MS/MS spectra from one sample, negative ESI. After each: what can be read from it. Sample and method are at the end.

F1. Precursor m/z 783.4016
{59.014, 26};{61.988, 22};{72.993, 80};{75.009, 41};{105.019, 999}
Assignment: By mass alone: 105.019 C3H5O4-, 72.993 C2HO3-. No confident formula. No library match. Energy setting: 27.5.

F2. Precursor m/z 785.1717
{121.030, 999} C7H5O2-;{122.033, 33};{165.019, 22};{181.066, 24};{191.035, 22};{209.045, 642} C10H9O5-;{210.049, 40};{225.056, 22};{313.072, 46} C17H13O6-;{401.087, 100}
Assignment: Tentatively O=C(O)c1ccc(C(=O)OCCOC(=O)c2ccc(C(=O)OCCOC(=O)c3ccc(C(=O)OCCOC(=O)c4ccc(C(=O)OCCO)cc4)cc3)cc2)cc1 (C40H34O17, [M-H]-). Confidence 0.67. Energy setting: 27.5.
Structure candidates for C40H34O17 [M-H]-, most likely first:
  O=C(O)c1ccc(C(=O)OCCOC(=O)c2ccc(C(=O)OCCOC(=O)c3ccc(C(=O)OCCOC(=O)c4ccc(C(=O)OCCO)cc4)cc3)cc2)cc1 (0.67)
  not listed (0.33)

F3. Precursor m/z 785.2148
{243.029, 78};{270.017, 123};{271.025, 144};{299.020, 156};{300.027, 314};{313.035, 299} C16H9O7-;{314.043, 246};{315.051, 768} C16H11O7-;{623.161, 999} C28H31O16-;{624.165, 168}
Assignment: [M-H]- of C34H42O21; a weak lead is COc1cc(-c2oc3cc(OC4OC(COC5OC(C)C(O)C(O)C5O)C(O)C(O)C4O)cc(O)c3c(=O)c2OC2OC(CO)C(O)C(O)C2O)ccc1O or something close to it. Class: Flavonoids. Confidence 0.53. Energy setting: 27.5.

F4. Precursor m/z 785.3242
{59.014, 519} C2H3O2-;{61.988, 434};{71.014, 573} C3H3O2-;{85.030, 330} C4H5O2-;{101.024, 351} C4H5O3-;{146.037, 539} C9H6O2-•;{179.071, 999} C10H11O3-;{315.181, 347} C16H27O6-;{383.171, 693} C19H27O8-;{409.114, 352}
Assignment: Best ion formula, uncertain: C37H53O18-. Confidence 0.73. Energy setting: 27.5.

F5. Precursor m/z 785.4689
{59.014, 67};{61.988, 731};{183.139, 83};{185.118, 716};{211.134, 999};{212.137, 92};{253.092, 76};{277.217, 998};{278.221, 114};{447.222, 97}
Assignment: By mass alone: 59.014 C2H3O2-. No confident formula. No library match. Energy setting: 27.5.

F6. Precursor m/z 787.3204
{59.014, 274} C2H3O2-;{71.014, 258} C3H3O2-;{122.061, 389} C7H8NO-;{134.061, 664} C8H8NO-;{279.114, 166};{305.094, 187} C18H13N2O3-;{664.251, 999} C34H38N3O11-;{665.255, 268};{755.293, 544};{787.319, 716} C41H47N4O12- (precursor)
Assignment: Best ion formula, uncertain: C41H47N4O12-. Confidence 0.81. Energy setting: 27.5.

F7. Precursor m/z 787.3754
{59.014, 999} C2H3O2-;{61.988, 38};{71.014, 120} C3H3O2-;{73.030, 51} C3H5O2-;{85.030, 56} C4H5O2-;{101.024, 91} C4H5O3-;{113.025, 54} C5H5O3-;{161.046, 57} C6H9O5-;{331.176, 115};{373.187, 91} C18H29O8-
Assignment: Best ion formula, uncertain: C38H59O17-. Confidence 0.79. Energy setting: 27.5.

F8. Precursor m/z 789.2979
{61.988, 354};{137.024, 118} C7H5O3-;{151.004, 204};{166.027, 748} C8H6O4-•;{181.051, 988} C9H9O4-;{387.145, 259};{402.131, 122};{417.155, 999};{418.158, 142};{627.244, 508} C33H39O12-
Assignment: Ion formula C39H49O17-; adduct and structure open. Class: Lignan glycosides. Confidence 1.00. Energy setting: 27.5.

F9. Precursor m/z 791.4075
{59.014, 597} C2H3O2-;{61.988, 940};{71.014, 761} C3H3O2-;{73.030, 161} C3H5O2-;{85.030, 347} C4H5O2-;{89.024, 296} C3H5O3-;{101.024, 409} C4H5O3-;{113.025, 277} C5H5O3-;{629.354, 547} C32H53O12-;{791.407, 999} C38H63O17- (precursor)
Assignment: Ion formula C38H63O17-; adduct and structure open. Class: Prenol lipids. Confidence 1.00. Energy setting: 27.5.

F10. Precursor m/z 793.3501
{59.014, 711} C2H3O2-;{61.988, 999};{71.014, 600} C3H3O2-;{85.029, 304} C4H5O2-;{89.024, 257} C3H5O3-;{101.024, 393} C4H5O3-;{113.025, 254} C5H5O3-;{561.292, 162} C27H45O12-;{689.339, 659} C33H53O15-;{707.349, 653}
Assignment: Ion formula C36H57O19-; adduct and structure open. Confidence 0.98. Energy setting: 27.5.

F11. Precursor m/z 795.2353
{59.014, 272} C2H3O2-;{91.055, 164} C7H7-;{113.024, 179} C5H5O3-;{115.055, 190} C9H7-;{117.071, 575} C9H9-;{161.061, 999} C10H9O2-;{187.040, 644} C11H7O3-;{205.051, 628} C11H9O4-;{427.124, 388};{633.181, 148}
Assignment: Best ion formula, uncertain: C36H43O20-. Confidence 0.86. Energy setting: 27.5.

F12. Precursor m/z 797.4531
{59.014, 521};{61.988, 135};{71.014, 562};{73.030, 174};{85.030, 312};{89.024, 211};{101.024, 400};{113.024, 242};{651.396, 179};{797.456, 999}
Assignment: Losses from the precursor: C6H10O4 to 651.396. By mass alone: 113.024 C5H5O3-, 101.024 C4H5O3-, 89.024 C3H5O3-, 85.030 C4H5O2-, 73.030 C3H5O2-, 71.014 C3H3O2-, 59.014 C2H3O2-. Often a marker: 113.024 (hexuronic acid or hexose fragment), 89.024 (lactate); isomers are possible. No confident formula. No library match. Energy setting: 27.5.

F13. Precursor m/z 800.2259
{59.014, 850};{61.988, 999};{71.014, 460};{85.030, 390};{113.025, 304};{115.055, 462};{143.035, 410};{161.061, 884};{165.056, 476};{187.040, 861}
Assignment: By mass alone: 115.055 C9H7-, 113.025 C5H5O3-, 85.030 C4H5O2-, 71.014 C3H3O2-, 59.014 C2H3O2-. Often a marker: 113.025 (hexuronic acid or hexose fragment); isomers are possible. No confident formula. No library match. Energy setting: 27.5.

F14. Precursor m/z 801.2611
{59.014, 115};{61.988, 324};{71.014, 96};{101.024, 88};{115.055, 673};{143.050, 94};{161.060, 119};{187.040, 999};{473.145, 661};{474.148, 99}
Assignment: By mass alone: 143.050 C10H7O-, 115.055 C9H7-, 101.024 C4H5O3-, 71.014 C3H3O2-, 59.014 C2H3O2-. No confident formula. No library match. Energy setting: 27.5.

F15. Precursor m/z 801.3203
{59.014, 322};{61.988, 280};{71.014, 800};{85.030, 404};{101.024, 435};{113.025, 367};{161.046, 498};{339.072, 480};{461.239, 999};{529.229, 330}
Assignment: By mass alone: 113.025 C5H5O3-, 101.024 C4H5O3-, 85.030 C4H5O2-, 71.014 C3H3O2-, 59.014 C2H3O2-. Often a marker: 113.025 (hexuronic acid or hexose fragment); isomers are possible. No confident formula. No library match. Energy setting: 27.5.

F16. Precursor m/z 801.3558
{59.014, 274} C2H3O2-;{71.014, 382} C3H3O2-;{73.029, 137} C3H5O2-;{85.030, 168} C4H5O2-;{101.024, 274} C4H5O3-;{113.024, 148} C5H5O3-;{161.046, 168} C6H9O5-;{269.103, 322} C13H17O6-;{415.161, 999} C19H27O10-;{416.164, 125}
Assignment: Best ion formula, uncertain: C38H57O18-. Confidence 0.57. Energy setting: 27.5.

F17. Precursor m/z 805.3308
{59.014, 293} C2H3O2-;{61.988, 594};{71.014, 179} C3H3O2-;{89.024, 120} C3H5O3-;{122.061, 156} C7H8NO-;{134.061, 250} C8H8NO-;{279.114, 173};{773.303, 999};{774.308, 263};{805.329, 406} C41H49N4O13- (precursor)
Assignment: Ion formula C41H49N4O13-; adduct and structure open. Class: Tetrapyrroles and derivatives. Confidence 0.96. Energy setting: 27.5.

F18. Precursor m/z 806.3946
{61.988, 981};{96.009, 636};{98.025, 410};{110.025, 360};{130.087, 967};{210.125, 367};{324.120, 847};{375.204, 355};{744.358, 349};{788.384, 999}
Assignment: By mass alone: 130.087 C6H12NO2-, 110.025 C5H4NO2-, 98.025 C4H4NO2-, 96.009 C4H2NO2-. No confident formula. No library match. Energy setting: 27.5.

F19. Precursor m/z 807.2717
{61.988, 329};{149.024, 328} C8H5O3-;{150.032, 490} C8H6O3-•;{165.019, 609} C8H5O4-;{165.056, 456} C9H9O3-;{180.043, 426} C9H8O4-•;{190.027, 559} C10H6O4-•;{195.066, 999} C10H11O4-;{205.050, 591} C11H9O4-;{367.103, 948}
Assignment: Best ion formula, uncertain: C38H47O19-. Confidence 0.64. Energy setting: 27.5.

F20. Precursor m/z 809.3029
{61.988, 581};{150.032, 599} C8H6O3-•;{165.056, 537} C9H9O3-;{195.066, 807} C10H11O4-;{225.077, 275} C11H13O5-;{327.087, 309} C18H15O6-;{339.087, 477} C19H15O6-;{342.111, 362} C19H18O6-•;{357.134, 967} C20H21O6-;{369.134, 999}
Assignment: Ion formula C42H49O16-; adduct and structure open. Confidence 0.93. Energy setting: 27.5.

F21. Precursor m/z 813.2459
{61.988, 270};{71.014, 291} C3H3O2-;{108.022, 422} C6H4O2-•;{135.009, 287};{152.012, 414} C7H4O4-•;{153.020, 340} C7H5O4-;{167.035, 999} C8H7O4-;{315.072, 558} C13H15O9-;{397.077, 245};{415.161, 509} C19H27O10-
Assignment: Best ion formula, uncertain: C36H45O21-. Confidence 0.59. Energy setting: 27.5.

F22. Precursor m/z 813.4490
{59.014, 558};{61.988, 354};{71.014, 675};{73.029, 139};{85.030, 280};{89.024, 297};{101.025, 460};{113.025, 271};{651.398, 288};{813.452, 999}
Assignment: Losses from the precursor: C6H10O5 to 651.398. By mass alone: 113.025 C5H5O3-, 101.025 C4H5O3-, 89.024 C3H5O3-, 85.030 C4H5O2-, 73.029 C3H5O2-, 71.014 C3H3O2-, 59.014 C2H3O2-. Often a marker: 113.025 (hexuronic acid or hexose fragment), 89.024 (lactate); isomers are possible. No confident formula. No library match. Energy setting: 27.5.

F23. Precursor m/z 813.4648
{59.014, 419} C2H3O2-;{61.988, 362};{71.014, 542} C3H3O2-;{73.029, 108} C3H5O2-;{85.029, 250} C4H5O2-;{89.024, 283} C3H5O3-;{101.024, 340} C4H5O3-;{113.024, 211} C5H5O3-;{187.040, 178} C11H7O3-;{813.463, 999} C42H69O15- (precursor)
Assignment: Best ion formula, uncertain: C42H69O15-. Confidence 0.65. Energy setting: 27.5.

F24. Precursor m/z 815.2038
{61.988, 64};{227.035, 103} C13H7O4-;{255.030, 285};{283.025, 203};{284.032, 191};{285.040, 999} C15H9O6-;{286.044, 86};{299.056, 88} C16H11O6-;{447.092, 161};{653.151, 286} C32H29O15-
Assignment: [M-H]- of C38H40O20; a weak lead is COc1cc(C=CC(=O)OCC2OC(Oc3cc(O)c4c(=O)c(OC5OC(CO)C(O)C(O)C5O)c(-c5ccc(O)cc5)oc4c3)C(O)C(O)C2O)cc(OC)c1O or something close to it. Class: Flavonoids. Confidence 0.52. Energy setting: 27.5.
Structure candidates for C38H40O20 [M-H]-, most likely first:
  COc1cc(C=CC(=O)OCC2OC(Oc3cc(O)c4c(=O)c(OC5OC(CO)C(O)C(O)C5O)c(-c5ccc(O)cc5)oc4c3)C(O)C(O)C2O)cc(OC)c1O (0.07)
  COc1cc(C=CC(=O)OCC2OC(Oc3c(-c4ccc(O)cc4)oc4cc(OC5OC(CO)C(O)C(O)C5O)cc(O)c4c3=O)C(O)C(O)C2O)cc(OC)c1O (0.06)
  COc1cc(C=CC(=O)OC2C(Oc3c(-c4ccc(O)cc4)oc4cc(OC5OC(CO)C(O)C(O)C5O)cc(O)c4c3=O)OC(CO)C(O)C2O)cc(OC)c1O (in silico) (0.03)
  not listed (0.84)

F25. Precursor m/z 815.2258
{124.017, 129} C6H4O3-•;{125.025, 516} C6H5O3-;{149.996, 261};{168.006, 580} C7H4O5-•;{169.014, 66};{313.057, 95} C13H13O9-;{331.067, 999} C13H15O10-;{332.069, 68};{399.057, 246};{815.227, 152} C35H43O22- (precursor)
Assignment: Likely formula C35H44O22 ([M-H]-, ion C35H43O22-). Confidence 0.78. Energy setting: 27.5.

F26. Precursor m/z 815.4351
{59.014, 313} C2H3O2-;{61.988, 621};{71.014, 503} C3H3O2-;{85.030, 240} C4H5O2-;{101.024, 366} C4H5O3-;{113.025, 171} C5H5O3-;{211.134, 256} C12H19O3-;{779.457, 999};{780.462, 291};{815.436, 755} C42H68ClO13- (precursor)
Assignment: Best ion formula, uncertain: C42H68ClO13-. Class: Prenol lipids. Confidence 0.89. Energy setting: 27.5.

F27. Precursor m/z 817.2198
{61.988, 184};{108.022, 686} C6H4O2-•;{109.030, 263} C6H5O2-;{152.011, 710} C7H4O4-•;{153.019, 326} C7H5O4-;{177.019, 273} C9H5O4-;{256.074, 85};{315.072, 999} C13H15O9-;{339.072, 435};{383.062, 396}
Assignment: Best ion formula, uncertain: C38H41O20-. Confidence 0.62. Energy setting: 27.5.

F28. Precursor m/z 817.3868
{59.014, 202} C2H3O2-;{61.988, 505};{71.014, 279} C3H3O2-;{87.009, 368} C3H3O3-;{101.024, 79} C4H5O3-;{115.004, 555} C4H3O4-;{115.055, 87} C9H7-;{175.025, 999} C6H7O6-;{211.134, 134} C12H19O3-;{781.469, 87}
Assignment: Best ion formula, uncertain: C39H61O18-. Confidence 0.60. Energy setting: 27.5.

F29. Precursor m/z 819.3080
{137.025, 397} C7H5O3-;{164.012, 489};{165.019, 149} C8H5O4-;{185.061, 87} C12H9O2-;{203.071, 110} C12H11O3-;{253.051, 753} C15H9O4-;{271.061, 999} C15H11O5-;{273.077, 321} C15H13O5-;{433.114, 634} C21H21O10-;{434.118, 85}
Assignment: Best ion formula, uncertain: C40H51O18-. Confidence 0.57. Energy setting: 27.5.

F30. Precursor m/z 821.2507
{59.014, 470} C2H3O2-;{115.055, 750} C9H7-;{117.071, 134} C9H9-;{123.045, 76} C7H7O2-;{143.050, 81} C10H7O-;{161.061, 478} C10H9O2-;{187.040, 999} C11H7O3-;{205.051, 87} C11H9O4-;{323.113, 90};{473.145, 189}
Assignment: Best ion formula, uncertain: C38H45O20-. Confidence 0.83. Energy setting: 27.5.

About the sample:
Organism listed for the study: Arundina graminifolia
Mass spectrometer: Q Exactive
Title: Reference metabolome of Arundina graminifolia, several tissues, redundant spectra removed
